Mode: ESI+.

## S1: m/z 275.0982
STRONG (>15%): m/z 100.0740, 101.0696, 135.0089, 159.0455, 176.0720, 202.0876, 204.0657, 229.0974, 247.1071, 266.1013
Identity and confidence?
By mass alone: 101.0696 C4H9N2O+. tR 547 s. Energy setting: 20.

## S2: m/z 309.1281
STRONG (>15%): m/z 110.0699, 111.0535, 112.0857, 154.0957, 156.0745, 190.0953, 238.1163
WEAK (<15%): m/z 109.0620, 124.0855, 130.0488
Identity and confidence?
Ranked ion formulas (unconfirmed): C12H17N6O4+ 0.51. If right, neutral C12H16N6O4, [M+H]+. By mass alone: 154.0957 C7H12N3O+, 124.0855 C6H10N3+, 112.0857 C5H10N3+, 111.0535 C5H7N2O+, 110.0699 C5H8N3+. Possible markers: 110.0699 (histidine immonium). tR 549 s. Energy setting: 22.

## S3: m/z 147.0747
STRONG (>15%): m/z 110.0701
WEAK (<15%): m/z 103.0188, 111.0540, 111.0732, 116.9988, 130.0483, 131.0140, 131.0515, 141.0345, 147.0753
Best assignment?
Ion formula probably C5H11N2O3+. This ion alone may not settle the call. Much of the strong signal is not assigned to this ion. tR 549 s. Energy setting: 9.3.

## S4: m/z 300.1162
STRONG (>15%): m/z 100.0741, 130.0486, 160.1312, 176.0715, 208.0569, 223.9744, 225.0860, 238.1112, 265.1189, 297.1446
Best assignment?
By mass alone: 130.0486 C5H8NO3+. tR 549 s. Energy setting: 22.

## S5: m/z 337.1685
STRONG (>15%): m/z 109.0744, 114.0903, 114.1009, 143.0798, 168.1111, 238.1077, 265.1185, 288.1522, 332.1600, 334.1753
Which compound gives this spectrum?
By mass alone: 168.1111 C8H14N3O+, 143.0798 C6H11N2O2+, 114.1009 C5H12N3+, 109.0744 C6H9N2+. tR 550 s. Energy setting: 25.

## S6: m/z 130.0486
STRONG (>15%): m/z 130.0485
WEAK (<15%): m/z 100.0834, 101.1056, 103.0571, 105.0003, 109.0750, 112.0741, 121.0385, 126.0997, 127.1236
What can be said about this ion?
Ion formula probably C5H8NO3+. tR 552 s. Energy setting: 8.

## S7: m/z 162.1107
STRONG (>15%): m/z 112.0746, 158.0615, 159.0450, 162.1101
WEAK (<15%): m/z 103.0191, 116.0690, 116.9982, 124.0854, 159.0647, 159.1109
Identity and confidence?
By mass alone: 116.0690 C5H10NO2+. tR 553 s. Energy setting: 10.5.

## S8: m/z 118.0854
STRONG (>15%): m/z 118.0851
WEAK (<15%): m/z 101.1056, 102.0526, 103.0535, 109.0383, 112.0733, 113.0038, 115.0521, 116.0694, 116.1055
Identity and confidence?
The ion is C5H12NO2+. tR 557 s. Energy setting: 7.

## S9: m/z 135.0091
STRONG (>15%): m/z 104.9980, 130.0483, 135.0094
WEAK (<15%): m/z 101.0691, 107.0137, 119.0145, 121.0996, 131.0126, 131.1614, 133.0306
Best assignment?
Neutral losses: CO to 107.0137, CH2O to 104.9980. tR 559 s. Energy setting: 8.

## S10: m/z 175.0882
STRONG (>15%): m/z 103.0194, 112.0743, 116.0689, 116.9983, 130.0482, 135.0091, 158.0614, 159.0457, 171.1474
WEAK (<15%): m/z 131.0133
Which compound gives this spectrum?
Neutral losses: NH3 to 158.0614. tR 562 s. Energy setting: 12.

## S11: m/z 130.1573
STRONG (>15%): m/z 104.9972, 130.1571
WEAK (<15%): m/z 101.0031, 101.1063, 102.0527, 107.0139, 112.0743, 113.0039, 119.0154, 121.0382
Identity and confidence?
No annotation. The spectrum may be mixed. tR 565 s. Energy setting: 8.

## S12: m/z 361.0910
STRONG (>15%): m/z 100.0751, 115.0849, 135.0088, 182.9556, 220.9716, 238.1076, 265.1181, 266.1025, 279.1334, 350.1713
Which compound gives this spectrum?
Likely iron adduct ion: FeC14H25O7+. tR 565 s. Energy setting: 26.

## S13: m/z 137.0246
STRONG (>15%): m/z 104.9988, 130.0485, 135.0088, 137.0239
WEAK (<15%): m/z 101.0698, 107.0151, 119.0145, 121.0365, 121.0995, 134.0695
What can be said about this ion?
Neutral losses: H2O to 119.0145, CH4O to 104.9988. tR 569 s. Energy setting: 8.5.

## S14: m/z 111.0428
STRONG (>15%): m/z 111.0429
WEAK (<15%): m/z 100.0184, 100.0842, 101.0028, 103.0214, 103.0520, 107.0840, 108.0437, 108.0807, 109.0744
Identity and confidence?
Unassigned. tR 573 s. Energy setting: 6.

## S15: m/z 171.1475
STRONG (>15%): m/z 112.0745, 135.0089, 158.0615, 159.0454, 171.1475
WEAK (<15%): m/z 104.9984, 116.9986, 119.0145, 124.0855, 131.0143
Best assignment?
Neutral losses: C3H9N to 112.0745. tR 581 s. Energy setting: 11.

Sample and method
Sample origin: Homo sapiens
MS platform: Agilent 6550 QTOF
Method: HILIC positive mode
Material: follicular fluid
Run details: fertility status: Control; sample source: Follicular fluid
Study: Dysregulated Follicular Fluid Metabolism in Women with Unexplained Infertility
